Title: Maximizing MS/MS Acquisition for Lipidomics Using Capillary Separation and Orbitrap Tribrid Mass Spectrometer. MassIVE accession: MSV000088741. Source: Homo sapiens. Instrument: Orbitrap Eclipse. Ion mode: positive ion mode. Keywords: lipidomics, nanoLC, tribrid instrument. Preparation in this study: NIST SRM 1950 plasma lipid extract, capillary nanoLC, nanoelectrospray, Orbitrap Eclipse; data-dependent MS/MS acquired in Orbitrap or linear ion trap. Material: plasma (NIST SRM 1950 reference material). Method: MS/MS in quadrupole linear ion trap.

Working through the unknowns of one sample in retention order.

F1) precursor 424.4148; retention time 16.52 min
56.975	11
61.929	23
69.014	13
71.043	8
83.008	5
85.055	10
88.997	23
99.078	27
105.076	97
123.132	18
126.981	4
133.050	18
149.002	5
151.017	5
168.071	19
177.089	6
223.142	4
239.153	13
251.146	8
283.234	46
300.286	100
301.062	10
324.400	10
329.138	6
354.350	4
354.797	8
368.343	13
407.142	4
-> Tentative composition C27H54NO2+. A better scan would help confirm this. Much of the strong signal is not assigned to this ion.

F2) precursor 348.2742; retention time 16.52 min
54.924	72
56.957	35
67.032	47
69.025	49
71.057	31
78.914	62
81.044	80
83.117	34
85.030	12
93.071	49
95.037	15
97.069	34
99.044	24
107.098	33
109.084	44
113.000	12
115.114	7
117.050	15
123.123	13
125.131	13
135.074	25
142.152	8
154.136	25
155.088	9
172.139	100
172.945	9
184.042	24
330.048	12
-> No confident formula. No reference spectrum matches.

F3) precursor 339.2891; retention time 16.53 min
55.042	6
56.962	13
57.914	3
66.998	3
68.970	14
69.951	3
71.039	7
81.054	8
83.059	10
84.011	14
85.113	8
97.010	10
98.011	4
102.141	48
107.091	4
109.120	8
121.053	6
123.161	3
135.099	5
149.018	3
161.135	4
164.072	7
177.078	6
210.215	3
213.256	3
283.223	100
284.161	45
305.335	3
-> Tentative composition C21H39O3+. A better scan would help confirm this. Much of the strong signal is not assigned to this ion.

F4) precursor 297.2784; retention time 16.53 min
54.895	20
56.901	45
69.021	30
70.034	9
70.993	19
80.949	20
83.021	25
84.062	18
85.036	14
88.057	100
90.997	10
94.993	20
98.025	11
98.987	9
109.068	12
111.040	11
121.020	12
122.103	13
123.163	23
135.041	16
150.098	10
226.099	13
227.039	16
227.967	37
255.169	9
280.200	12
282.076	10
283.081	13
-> Composition C19H37O2+; not identified further. A better scan would help confirm this. Much of the strong signal is not assigned to this ion.

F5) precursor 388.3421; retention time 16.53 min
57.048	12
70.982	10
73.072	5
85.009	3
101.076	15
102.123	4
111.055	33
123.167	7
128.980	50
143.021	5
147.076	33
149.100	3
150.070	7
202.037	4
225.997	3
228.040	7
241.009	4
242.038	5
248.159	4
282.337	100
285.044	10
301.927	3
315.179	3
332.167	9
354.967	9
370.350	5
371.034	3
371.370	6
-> No confident formula. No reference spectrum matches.

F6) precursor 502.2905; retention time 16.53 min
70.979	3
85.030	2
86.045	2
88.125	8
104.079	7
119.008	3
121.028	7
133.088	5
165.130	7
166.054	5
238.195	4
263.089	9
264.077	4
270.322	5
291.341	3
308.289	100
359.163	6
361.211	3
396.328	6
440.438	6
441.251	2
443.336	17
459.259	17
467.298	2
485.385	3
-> C23H46NNaO7P+; most likely C23H46NO7P as [M+Na]+. No structure assigned.

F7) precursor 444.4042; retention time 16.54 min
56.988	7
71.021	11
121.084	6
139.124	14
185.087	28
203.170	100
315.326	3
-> Tentative composition C26H54NO4+. A better scan would help confirm this. Much of the strong signal is not assigned to this ion.

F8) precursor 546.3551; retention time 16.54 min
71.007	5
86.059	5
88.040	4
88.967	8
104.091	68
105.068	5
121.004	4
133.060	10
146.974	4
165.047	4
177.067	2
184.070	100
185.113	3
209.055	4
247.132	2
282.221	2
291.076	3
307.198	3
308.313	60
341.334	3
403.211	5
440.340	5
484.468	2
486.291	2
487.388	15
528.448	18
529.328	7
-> Tentative composition C28H53NO7P+.

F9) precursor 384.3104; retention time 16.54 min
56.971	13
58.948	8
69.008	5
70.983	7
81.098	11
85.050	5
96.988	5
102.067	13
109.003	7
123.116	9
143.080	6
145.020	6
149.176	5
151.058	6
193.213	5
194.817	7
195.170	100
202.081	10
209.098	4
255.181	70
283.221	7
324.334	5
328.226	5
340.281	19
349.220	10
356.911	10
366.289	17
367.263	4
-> Tentative composition C22H42NO4+. A better scan would help confirm this. Much of the strong signal is not assigned to this ion.

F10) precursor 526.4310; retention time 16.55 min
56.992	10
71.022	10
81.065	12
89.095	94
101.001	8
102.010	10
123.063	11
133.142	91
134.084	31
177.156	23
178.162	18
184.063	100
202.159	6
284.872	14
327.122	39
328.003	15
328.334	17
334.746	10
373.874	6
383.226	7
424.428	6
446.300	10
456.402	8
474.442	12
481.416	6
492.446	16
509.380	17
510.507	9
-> Tentative composition C27H60NO8+. A better scan would help confirm this. Much of the strong signal is not assigned to this ion.

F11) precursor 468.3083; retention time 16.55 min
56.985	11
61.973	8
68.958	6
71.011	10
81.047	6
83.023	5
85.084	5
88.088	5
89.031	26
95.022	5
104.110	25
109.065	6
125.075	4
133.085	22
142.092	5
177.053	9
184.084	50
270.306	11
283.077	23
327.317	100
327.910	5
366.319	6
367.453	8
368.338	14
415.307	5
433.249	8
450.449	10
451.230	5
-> Tentative composition C22H47NO7P+.

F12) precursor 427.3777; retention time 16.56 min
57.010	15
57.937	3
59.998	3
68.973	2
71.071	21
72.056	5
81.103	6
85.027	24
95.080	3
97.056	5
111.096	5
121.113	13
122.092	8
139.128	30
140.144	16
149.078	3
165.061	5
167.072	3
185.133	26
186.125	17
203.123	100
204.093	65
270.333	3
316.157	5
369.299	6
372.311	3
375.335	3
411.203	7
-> Composition C26H51O4+; not identified further. A better scan would help confirm this. Much of the strong signal is not assigned to this ion.

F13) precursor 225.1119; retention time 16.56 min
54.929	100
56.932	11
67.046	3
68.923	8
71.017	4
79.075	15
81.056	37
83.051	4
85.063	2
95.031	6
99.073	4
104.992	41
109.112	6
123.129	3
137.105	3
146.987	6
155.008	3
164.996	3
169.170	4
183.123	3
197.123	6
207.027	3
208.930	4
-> Composition C12H17O4+; not identified further. A better scan would help confirm this.

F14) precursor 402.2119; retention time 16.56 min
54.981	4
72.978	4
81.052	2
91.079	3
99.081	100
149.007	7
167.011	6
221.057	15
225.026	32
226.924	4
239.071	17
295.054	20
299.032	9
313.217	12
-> Likely siloxane background ion. A better scan would help confirm this. (p = 0.93)

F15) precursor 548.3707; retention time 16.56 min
58.892	4
104.063	68
105.139	22
119.083	9
120.095	4
123.150	5
125.064	2
133.016	4
135.106	3
164.918	3
169.088	3
173.097	3
184.059	100	C8H10NO4+
185.090	31
199.054	4
202.214	2
271.277	18
309.045	3
334.218	2
335.265	3
355.789	2
366.966	3
385.974	3
419.237	5
475.268	2
489.520	8
490.190	5
531.444	29
-> Tentatively the lipid LPC 20:2 (C28H54NO7P, [M+H]+). A better scan would help confirm this. (p = 0.69)

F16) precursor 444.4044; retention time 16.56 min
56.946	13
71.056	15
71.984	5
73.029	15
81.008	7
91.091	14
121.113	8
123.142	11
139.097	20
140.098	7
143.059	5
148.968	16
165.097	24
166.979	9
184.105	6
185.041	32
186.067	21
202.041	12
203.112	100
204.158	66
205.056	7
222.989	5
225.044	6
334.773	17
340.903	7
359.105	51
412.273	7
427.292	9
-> Tentative composition C26H54NO4+. Much of the strong signal is not assigned to this ion.

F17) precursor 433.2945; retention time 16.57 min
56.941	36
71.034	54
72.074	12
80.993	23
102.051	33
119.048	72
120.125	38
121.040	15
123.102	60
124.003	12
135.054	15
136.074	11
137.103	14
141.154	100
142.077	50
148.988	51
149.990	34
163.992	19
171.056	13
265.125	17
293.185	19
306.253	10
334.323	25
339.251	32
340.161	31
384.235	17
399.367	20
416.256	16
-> Tentative composition C26H41O5+. Much of the strong signal is not assigned to this ion.

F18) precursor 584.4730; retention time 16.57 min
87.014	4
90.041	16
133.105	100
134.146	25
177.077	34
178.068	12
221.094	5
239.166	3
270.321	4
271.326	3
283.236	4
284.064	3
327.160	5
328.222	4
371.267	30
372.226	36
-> Composition C30H66NO9+; not identified further. A better scan would help confirm this. Much of the strong signal is not assigned to this ion.

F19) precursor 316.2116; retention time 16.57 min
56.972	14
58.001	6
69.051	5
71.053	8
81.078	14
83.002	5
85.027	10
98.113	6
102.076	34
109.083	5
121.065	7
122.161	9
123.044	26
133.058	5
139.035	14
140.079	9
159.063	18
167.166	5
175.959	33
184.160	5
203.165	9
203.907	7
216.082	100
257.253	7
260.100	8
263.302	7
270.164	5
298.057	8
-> No confident formula. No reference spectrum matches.
